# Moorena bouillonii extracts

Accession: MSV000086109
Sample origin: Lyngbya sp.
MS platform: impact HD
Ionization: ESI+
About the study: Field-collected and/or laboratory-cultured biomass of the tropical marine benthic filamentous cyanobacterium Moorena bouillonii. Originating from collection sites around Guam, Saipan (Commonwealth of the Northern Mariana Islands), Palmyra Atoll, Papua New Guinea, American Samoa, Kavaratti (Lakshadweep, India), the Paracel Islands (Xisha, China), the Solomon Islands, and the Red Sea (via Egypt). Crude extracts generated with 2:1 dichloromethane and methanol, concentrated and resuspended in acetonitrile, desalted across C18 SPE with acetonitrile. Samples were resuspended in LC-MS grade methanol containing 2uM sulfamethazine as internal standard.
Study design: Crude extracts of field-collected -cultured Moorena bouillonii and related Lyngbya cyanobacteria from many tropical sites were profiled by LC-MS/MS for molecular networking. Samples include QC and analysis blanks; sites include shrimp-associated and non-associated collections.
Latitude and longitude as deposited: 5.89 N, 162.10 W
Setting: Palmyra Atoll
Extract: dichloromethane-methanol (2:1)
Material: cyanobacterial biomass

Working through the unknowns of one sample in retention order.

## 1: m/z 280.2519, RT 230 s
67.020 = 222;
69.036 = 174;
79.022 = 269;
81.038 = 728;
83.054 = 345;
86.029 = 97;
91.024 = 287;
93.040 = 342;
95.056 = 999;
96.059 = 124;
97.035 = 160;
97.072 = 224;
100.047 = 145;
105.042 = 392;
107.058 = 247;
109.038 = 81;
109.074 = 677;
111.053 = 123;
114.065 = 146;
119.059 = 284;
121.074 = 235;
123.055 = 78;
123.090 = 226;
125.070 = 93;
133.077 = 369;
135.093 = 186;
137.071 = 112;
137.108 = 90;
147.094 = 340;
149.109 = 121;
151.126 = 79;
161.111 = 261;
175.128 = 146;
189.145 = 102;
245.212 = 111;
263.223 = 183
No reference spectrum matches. Formula: undetermined.

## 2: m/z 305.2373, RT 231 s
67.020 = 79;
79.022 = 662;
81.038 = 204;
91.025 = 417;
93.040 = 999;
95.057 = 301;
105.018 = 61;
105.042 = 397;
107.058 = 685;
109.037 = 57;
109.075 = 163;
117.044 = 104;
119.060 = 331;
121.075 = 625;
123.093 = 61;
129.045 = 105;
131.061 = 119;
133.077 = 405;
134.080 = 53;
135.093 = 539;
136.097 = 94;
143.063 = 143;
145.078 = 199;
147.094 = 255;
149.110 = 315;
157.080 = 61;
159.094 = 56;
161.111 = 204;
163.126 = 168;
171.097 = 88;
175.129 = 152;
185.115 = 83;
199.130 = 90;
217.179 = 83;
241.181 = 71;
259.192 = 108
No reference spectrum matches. Formula: undetermined. Small ions: 105.018 C3H5O4+.

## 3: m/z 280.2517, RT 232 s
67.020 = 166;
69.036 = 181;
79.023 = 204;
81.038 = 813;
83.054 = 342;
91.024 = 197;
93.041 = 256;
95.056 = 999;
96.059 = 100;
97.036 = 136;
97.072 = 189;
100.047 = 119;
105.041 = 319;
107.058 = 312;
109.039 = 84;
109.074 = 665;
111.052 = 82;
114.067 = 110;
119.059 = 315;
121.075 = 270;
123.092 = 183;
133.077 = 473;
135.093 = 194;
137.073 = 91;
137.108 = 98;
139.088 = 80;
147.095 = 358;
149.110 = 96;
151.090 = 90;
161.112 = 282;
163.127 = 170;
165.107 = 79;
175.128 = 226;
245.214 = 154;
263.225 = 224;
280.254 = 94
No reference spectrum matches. Formula: undetermined. Neutral losses: NH3 to 263.225, H2O + NH3 to 245.214. Small ions: 137.108 C8H13N2+, 123.092 C7H11N2+.

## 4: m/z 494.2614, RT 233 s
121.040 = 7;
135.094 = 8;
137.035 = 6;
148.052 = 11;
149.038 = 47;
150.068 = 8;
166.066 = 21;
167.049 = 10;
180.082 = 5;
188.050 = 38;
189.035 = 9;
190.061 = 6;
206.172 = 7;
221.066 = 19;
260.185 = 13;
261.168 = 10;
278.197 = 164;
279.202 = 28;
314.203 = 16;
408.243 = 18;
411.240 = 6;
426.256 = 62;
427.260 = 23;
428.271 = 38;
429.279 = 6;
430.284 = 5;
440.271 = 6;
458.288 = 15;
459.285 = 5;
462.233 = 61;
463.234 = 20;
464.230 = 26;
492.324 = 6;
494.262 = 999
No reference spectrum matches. Formula: undetermined. Neutral losses: CH4O to 462.233. Small ions: 166.066 C12H8N+.

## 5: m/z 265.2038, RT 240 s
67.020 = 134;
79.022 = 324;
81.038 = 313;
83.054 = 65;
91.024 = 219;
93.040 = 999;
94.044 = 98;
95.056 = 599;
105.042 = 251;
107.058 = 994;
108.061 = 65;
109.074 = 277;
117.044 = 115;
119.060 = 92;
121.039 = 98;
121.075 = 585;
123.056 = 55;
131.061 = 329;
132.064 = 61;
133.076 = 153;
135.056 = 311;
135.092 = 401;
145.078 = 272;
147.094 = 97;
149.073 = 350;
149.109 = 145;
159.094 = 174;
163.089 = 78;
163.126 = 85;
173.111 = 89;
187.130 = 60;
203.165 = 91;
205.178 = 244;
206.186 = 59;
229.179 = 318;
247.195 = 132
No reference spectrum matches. Formula: undetermined. Small ions: 135.092 C8H11N2+, 133.076 C8H9N2+.

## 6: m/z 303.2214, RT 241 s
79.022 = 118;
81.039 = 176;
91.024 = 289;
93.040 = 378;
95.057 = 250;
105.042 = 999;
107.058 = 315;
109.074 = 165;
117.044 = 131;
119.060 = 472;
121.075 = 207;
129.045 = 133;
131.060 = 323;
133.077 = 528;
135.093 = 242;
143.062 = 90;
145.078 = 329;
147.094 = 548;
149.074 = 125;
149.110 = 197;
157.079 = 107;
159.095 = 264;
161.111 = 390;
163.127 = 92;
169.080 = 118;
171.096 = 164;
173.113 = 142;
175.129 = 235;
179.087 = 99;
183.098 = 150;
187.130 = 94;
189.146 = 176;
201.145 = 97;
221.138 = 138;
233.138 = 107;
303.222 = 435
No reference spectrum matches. Formula: undetermined.

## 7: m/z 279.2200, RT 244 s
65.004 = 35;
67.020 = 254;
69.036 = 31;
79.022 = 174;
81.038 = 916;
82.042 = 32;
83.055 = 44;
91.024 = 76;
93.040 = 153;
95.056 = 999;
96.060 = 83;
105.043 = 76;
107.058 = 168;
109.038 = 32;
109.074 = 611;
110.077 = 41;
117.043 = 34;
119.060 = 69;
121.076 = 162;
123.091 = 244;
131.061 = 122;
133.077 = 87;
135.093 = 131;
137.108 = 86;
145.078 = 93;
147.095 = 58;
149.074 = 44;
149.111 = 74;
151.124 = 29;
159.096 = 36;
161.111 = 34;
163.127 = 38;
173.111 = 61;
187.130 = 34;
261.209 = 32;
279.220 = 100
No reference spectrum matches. Formula: undetermined. Small ions: 137.108 C8H13N2+.

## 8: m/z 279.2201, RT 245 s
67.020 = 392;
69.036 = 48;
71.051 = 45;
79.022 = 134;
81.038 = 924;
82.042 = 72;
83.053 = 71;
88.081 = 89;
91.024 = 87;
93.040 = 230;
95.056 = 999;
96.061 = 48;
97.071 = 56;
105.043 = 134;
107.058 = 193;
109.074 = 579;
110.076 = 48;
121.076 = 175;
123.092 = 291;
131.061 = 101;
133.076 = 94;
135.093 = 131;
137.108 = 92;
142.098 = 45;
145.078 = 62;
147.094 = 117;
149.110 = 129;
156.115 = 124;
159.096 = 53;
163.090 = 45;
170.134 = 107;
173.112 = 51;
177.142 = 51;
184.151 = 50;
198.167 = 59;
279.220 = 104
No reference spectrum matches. Formula: undetermined. Small ions: 123.092 C7H11N2+.

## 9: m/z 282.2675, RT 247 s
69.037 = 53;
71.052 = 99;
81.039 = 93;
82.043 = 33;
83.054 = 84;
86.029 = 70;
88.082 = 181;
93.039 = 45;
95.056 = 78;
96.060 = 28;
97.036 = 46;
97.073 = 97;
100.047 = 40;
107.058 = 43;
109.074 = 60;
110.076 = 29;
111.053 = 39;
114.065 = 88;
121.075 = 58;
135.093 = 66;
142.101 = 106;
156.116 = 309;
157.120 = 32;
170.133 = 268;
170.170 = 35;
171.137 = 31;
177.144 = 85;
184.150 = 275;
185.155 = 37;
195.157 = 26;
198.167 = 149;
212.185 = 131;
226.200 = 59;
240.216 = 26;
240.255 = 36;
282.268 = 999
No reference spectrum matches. Formula: undetermined. Neutral losses: C2H2O to 240.255.

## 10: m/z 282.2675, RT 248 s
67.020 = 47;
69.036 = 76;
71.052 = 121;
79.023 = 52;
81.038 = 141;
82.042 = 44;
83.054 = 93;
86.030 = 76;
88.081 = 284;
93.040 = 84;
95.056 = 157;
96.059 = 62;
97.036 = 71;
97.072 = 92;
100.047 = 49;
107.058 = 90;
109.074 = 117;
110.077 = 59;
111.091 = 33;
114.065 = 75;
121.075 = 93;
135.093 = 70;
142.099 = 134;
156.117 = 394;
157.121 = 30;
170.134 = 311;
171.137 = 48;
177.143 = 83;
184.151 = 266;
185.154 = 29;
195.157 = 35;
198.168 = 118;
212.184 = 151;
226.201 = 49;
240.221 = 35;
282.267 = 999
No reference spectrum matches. Formula: undetermined.

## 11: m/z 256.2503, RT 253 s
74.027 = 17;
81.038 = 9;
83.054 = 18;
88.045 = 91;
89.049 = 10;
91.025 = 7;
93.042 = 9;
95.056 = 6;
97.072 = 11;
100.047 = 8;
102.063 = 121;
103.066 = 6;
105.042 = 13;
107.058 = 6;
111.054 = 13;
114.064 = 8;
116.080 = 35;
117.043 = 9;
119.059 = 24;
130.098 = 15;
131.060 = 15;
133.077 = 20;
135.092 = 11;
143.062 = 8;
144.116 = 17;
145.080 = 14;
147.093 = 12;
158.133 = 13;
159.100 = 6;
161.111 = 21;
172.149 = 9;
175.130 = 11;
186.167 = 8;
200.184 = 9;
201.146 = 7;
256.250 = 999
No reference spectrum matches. Formula: undetermined.

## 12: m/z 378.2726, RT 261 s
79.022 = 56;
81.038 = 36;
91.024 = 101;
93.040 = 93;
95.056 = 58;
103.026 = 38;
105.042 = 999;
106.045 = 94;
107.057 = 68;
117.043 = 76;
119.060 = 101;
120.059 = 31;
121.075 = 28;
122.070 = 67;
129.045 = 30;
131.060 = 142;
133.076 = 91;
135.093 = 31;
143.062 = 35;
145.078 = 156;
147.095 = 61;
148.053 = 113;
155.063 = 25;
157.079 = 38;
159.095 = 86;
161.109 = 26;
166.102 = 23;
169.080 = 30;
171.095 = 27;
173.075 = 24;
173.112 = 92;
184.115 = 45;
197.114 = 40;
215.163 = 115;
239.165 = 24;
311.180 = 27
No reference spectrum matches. Formula: undetermined. Small ions: 133.076 C8H9N2+, 131.060 C8H7N2+.

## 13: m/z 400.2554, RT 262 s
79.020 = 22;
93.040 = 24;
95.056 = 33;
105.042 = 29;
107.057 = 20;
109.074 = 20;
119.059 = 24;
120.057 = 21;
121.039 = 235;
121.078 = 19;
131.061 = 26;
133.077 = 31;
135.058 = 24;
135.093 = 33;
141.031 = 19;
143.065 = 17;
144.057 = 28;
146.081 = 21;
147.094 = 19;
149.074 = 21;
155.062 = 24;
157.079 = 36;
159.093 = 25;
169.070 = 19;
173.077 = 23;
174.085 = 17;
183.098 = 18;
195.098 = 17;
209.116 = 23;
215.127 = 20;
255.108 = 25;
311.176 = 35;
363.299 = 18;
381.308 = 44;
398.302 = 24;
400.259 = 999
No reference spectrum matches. Formula: undetermined. Small ions: 146.081 C6H12NO3+, 131.061 C8H7N2+.

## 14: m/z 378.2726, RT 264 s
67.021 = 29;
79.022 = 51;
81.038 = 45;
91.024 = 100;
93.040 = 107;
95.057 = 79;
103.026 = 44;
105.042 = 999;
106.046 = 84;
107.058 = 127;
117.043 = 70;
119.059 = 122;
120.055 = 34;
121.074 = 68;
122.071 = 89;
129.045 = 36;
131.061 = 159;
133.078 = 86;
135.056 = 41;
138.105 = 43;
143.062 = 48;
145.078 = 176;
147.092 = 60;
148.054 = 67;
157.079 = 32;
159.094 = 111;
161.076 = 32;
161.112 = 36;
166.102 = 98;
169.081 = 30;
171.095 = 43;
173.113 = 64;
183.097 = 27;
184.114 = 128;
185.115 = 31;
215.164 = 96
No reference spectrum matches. Formula: undetermined. Small ions: 147.092 C9H11N2+, 122.071 C6H8N3+.

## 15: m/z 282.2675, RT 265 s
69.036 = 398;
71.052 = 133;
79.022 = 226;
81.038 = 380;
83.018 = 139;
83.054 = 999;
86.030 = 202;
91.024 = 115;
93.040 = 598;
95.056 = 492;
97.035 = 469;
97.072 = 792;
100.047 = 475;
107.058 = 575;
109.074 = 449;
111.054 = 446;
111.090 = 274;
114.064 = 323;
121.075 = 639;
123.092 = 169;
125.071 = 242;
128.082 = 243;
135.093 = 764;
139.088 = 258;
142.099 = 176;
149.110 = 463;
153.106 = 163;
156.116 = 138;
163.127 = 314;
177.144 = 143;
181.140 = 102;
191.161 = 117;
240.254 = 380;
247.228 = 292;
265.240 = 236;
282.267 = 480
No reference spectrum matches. Formula: undetermined. Neutral losses: NH3 to 265.240.

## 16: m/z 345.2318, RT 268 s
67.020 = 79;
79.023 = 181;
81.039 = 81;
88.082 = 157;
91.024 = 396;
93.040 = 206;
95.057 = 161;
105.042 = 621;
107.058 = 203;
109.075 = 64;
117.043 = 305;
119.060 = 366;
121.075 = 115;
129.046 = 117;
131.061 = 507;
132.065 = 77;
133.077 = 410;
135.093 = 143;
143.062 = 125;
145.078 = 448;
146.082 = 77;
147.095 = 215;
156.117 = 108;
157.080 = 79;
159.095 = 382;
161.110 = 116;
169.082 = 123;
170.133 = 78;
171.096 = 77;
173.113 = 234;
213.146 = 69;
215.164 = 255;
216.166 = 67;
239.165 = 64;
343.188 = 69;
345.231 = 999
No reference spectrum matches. Formula: undetermined. Small ions: 133.077 C8H9N2+, 131.061 C8H7N2+.
